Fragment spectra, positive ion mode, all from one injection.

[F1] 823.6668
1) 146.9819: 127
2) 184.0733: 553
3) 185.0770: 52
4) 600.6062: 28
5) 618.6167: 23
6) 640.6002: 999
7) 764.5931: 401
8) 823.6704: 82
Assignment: Probably SM 41:1;O2, C46H93N2O6P, as [M+Na]+. (p = 0.89). It comes off at 1434 s.
Fragment ions: 823.6704 C46H93N2NaO6P+ precursor | 764.5931 C43H84NNaO6P+ loss of C3H9N | 146.9819 C2H5NaO4P+

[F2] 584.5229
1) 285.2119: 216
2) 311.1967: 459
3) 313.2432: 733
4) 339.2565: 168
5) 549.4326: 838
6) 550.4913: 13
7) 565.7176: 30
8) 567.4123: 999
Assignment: Tentative composition C35H70NO5+. Some main peaks are unassigned, so the spectrum may be mixed. It comes off at 1322 s.

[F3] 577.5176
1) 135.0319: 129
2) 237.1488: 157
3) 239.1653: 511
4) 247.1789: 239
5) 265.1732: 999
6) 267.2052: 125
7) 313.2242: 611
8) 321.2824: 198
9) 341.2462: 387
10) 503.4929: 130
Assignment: Ion formula C37H69O4+; adduct and structure open. This scan alone may not settle the call. It comes off at 1398 s.

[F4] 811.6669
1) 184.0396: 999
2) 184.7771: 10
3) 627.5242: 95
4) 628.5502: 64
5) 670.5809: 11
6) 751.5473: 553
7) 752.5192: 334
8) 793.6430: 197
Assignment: Tentative composition C47H92N2O6P+. This scan alone may not settle the call. Some main peaks are unassigned, so the spectrum may be mixed. It comes off at 1330 s.

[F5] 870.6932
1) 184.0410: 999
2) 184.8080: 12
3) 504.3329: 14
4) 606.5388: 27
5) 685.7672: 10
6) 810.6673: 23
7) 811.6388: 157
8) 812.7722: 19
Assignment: Tentative composition C50H97NO8P+. This scan alone may not settle the call. It comes off at 1443 s.

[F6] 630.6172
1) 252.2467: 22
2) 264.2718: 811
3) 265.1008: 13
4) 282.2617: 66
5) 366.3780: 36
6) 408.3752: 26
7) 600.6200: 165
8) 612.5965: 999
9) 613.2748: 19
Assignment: Tentative composition C42H80NO2+. This ion alone may not settle the call. Some main peaks are unassigned, so the spectrum may be mixed. It comes off at 1458 s.

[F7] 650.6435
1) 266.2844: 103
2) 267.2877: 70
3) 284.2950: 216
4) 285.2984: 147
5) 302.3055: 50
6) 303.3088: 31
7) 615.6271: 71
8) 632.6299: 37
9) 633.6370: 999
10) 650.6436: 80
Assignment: Ion formula C42H84NO3+; adduct and structure open. It comes off at 1479 s.

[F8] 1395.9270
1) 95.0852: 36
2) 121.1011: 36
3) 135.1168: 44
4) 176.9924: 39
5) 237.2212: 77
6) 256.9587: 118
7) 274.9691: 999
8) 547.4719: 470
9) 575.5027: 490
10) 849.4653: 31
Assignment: Likely formula C75H138O17P2 ([M+Na]+, ion C75H138NaO17P2+). Likely class: Glycerophospholipids. (p = 0.82). It comes off at 1464 s.
Fragment ions: 274.9691 C3H10NaO9P2+ | 256.9587 C3H8NaO8P2+ | 237.2212 C16H29O+ | 135.1168 C10H15+

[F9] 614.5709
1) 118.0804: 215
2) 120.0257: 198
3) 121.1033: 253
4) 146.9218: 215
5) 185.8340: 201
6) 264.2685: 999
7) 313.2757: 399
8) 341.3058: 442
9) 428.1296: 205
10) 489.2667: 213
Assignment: Ion formula C37H76NO5+; adduct and structure open. It comes off at 1447 s.

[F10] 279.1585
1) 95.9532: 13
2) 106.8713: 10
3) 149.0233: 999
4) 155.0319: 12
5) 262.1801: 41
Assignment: Likely formula C16H22O4 ([M+H]+, ion C16H23O4+). Likely class: Benzene and substituted derivatives. (p = 0.78). It comes off at 1426 s.
Candidates for C16H22O4 [M+H]+, with the chance of each: Dibutyl phthalate, CCCCOC(=O)c1ccccc1C(=O)OCCCC: 0.27 | Diisobutyl phthalate, CC(C)COC(=O)c1ccccc1C(=O)OCC(C)C: 0.08 | Octyl hydrogen phthalate, CCCCCCCCOC(=O)c1ccccc1C(=O)O: 0.07 | none of these: 0.58
Fragment ions: 149.0233 C8H5O3+ loss of C8H18O

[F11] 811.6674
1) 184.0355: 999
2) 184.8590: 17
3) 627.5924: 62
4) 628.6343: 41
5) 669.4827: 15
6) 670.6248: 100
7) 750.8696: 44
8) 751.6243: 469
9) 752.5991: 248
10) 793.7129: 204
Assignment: Tentative composition C47H92N2O6P+. It comes off at 1340 s.

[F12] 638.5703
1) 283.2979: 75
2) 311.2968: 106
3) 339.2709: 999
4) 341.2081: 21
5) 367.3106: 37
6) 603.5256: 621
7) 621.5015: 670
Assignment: Tentative composition C39H76NO5+. It comes off at 1396 s.

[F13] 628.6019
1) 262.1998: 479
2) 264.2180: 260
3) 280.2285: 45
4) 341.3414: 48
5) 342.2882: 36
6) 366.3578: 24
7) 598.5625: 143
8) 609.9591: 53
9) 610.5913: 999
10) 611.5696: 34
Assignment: Tentative composition C42H78NO2+. (p = 0.76). It comes off at 1416 s.
Fragment ions: 610.5913 C42H76NO+ loss of H2O | 341.3414 C22H45O2+

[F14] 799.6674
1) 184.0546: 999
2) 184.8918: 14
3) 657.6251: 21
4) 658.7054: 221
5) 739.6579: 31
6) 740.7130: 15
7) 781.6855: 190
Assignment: Ion formula C46H92N2O6P+; adduct and structure open. This scan alone may not settle the call. Some main peaks are unassigned, so the spectrum may be mixed. It comes off at 1361 s.

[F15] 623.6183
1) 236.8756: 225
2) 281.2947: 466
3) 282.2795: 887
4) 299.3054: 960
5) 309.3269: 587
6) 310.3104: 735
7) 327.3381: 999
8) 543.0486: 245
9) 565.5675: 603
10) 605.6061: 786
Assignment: Reads as inorganic or metal-containing ion. This scan alone may not settle the call. (p = 0.78). It comes off at 1365 s.

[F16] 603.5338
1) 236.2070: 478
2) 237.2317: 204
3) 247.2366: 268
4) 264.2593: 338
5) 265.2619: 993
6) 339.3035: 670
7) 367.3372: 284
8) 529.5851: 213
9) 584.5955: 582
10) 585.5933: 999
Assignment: Tentative composition C39H71O4+. This scan alone may not settle the call. Some main peaks are unassigned, so the spectrum may be mixed. It comes off at 1403 s.

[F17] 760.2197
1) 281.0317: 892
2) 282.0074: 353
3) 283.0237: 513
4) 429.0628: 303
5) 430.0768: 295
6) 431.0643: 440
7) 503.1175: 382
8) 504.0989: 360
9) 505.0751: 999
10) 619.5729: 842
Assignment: Reads as siloxane background ion. This scan alone may not settle the call. (p = 0.93). It comes off at 1363 s.

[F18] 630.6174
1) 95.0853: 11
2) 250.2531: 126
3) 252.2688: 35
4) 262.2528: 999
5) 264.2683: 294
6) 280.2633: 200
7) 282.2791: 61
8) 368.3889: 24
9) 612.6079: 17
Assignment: Tentatively the lipid Cer 42:2;O2 (C42H81NO3, [M+H-H2O]+). (p = 0.65). It comes off at 1470 s.
Fragment ions: 282.2791 C18H36NO+ | 280.2633 C18H34NO+ | 264.2683 C18H34N+ | 262.2528 C18H32N+ | 250.2531 C17H32N+

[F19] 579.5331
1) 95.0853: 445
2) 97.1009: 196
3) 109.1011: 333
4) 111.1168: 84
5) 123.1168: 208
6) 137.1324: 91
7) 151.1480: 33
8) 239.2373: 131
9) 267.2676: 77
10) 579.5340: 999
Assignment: Tentative composition C37H71O4+. It comes off at 1456 s.
Fragment ions: 579.5340 C37H71O4+ precursor | 267.2676 C18H35O+ | 239.2373 C16H31O+ | 151.1480 C11H19+ | 137.1324 C10H17+ | 123.1168 C9H15+ | 111.1168 C8H15+ | 109.1011 C8H13+ | 97.1009 C7H13+ | 95.0853 C7H11+

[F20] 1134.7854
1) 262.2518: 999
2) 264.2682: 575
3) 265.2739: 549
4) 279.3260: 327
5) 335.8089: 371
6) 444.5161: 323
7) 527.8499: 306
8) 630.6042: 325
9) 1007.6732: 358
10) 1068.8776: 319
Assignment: Tentative composition C60H112NO18+. It comes off at 1359 s.

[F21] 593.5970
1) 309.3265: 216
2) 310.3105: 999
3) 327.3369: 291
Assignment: Likely CCCCCCCCCCCCCCCCCC(=O)NCCNC(=O)CCCCCCCCCCCCCCCCC or a close isomer (C38H76N2O2, [M+H]+). Likely class: Fatty Acyls. (p = 0.75). It comes off at 1433 s.
Candidates for C38H76N2O2 [M+H]+, with the chance of each: CCCCCCCCCCCCCCCCCC(=O)NCCNC(=O)CCCCCCCCCCCCCCCCC: 0.75 | none of these: 0.25
Fragment ions: 327.3369 C20H43N2O+ | 310.3105 C20H40NO+ | 309.3265 C20H41N2+

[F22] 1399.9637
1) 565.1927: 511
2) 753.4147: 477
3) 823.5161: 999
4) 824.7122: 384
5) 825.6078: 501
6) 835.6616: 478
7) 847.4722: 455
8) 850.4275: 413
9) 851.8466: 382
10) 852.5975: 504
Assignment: Tentative composition C77H141O17P2+. This ion alone may not settle the call. Some main peaks are unassigned, so the spectrum may be mixed. It comes off at 1477 s.

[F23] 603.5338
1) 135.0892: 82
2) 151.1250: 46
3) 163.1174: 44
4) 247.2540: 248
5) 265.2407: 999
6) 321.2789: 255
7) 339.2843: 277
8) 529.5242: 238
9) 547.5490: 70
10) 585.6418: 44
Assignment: Tentative composition C39H71O4+. It comes off at 1394 s.

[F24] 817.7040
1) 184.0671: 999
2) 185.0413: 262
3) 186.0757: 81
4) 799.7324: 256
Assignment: Tentative composition C47H96N2O6P+. What was isolated is the M+2 isotope of that ion. It comes off at 1456 s.

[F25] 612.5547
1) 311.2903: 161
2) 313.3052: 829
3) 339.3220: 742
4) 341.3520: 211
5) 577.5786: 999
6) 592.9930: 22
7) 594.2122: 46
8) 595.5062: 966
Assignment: Ion formula C37H74NO5+; adduct and structure open. This scan alone may not settle the call. Some main peaks are unassigned, so the spectrum may be mixed. It comes off at 1398 s.

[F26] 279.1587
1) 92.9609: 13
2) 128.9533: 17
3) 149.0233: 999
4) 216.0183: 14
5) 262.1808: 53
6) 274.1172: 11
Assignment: Likely formula C16H22O4 ([M+H]+, ion C16H23O4+). Likely class: Benzene and substituted derivatives. (p = 0.98). It comes off at 1437 s.
Candidates for C16H22O4 [M+H]+, with the chance of each: Dibutyl phthalate, CCCCOC(=O)c1ccccc1C(=O)OCCCC: 0.30 | Diisobutyl phthalate, CC(C)COC(=O)c1ccccc1C(=O)OCC(C)C: 0.11 | MEHP, CCCCC(CC)COC(=O)c1ccccc1C(=O)O: 0.07 | Octyl hydrogen phthalate, CCCCCCCCOC(=O)c1ccccc1C(=O)O: 0.05 | none of these: 0.47
Fragment ions: 149.0233 C8H5O3+ loss of C8H18O

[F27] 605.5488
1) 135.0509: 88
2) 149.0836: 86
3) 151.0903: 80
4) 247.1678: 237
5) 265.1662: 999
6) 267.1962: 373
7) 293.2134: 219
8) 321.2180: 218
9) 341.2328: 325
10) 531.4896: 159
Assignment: Ion formula C39H73O4+; adduct and structure open. This scan alone may not settle the call. It comes off at 1450 s.

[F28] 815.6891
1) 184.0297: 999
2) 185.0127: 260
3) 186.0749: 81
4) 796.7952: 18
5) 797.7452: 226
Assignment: Tentative composition C47H94N2O6P+. What was isolated is the M+2 isotope of that ion. It comes off at 1385 s.

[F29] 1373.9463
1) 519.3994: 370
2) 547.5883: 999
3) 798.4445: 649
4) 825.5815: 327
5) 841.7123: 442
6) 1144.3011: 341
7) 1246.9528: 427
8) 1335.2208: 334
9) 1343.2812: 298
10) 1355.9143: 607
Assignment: Tentative composition C75H139O17P2+. This ion alone may not settle the call. Some main peaks are unassigned, so the spectrum may be mixed. It comes off at 1470 s.

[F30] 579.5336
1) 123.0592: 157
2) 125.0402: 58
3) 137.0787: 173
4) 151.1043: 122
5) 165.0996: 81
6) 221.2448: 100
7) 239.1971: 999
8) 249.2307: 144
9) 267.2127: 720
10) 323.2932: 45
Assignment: Ion formula C37H71O4+; adduct and structure open. This scan alone may not settle the call. It comes off at 1445 s.

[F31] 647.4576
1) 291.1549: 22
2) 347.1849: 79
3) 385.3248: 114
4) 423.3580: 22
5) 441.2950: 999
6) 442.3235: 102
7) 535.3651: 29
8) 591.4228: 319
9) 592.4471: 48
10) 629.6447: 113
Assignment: Ion formula C42H64O3P+; adduct and structure open. This scan alone may not settle the call. It comes off at 1484 s.

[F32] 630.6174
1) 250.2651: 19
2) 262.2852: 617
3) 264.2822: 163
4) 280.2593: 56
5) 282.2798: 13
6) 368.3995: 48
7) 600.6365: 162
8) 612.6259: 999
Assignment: Ion formula C42H80NO2+; adduct and structure open. This scan alone may not settle the call. Some main peaks are unassigned, so the spectrum may be mixed. It comes off at 1470 s.

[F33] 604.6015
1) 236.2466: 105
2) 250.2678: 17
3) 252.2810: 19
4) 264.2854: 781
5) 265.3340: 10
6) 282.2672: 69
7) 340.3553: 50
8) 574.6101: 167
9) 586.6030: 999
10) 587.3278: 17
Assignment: Reads as inorganic or metal-containing ion. (p = 0.80). It comes off at 1463 s.

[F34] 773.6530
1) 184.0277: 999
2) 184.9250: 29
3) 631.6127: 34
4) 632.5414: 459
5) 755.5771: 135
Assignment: Tentatively the lipid SM 39:1;O2 (C44H89N2O6P, [M+H]+). This scan alone may not settle the call. (p = 0.64). It comes off at 1361 s.
Fragment ions: 184.0277 C8H9O3P+•

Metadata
Organism: Homo sapiens
MS platform: LTQ Orbitrap Velos
Study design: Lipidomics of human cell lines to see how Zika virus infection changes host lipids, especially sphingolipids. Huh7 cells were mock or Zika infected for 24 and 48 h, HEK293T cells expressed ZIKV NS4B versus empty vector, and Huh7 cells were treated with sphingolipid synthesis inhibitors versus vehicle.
This injection: material: cultured cells (lipid extract); treatment: mock infection; time: 24 h post infection; method: positive ion mode lipidomics, LC-MS/MS; strain: Huh7 cell line
Data set: A global lipid map defines a network essential for Zika virus replication
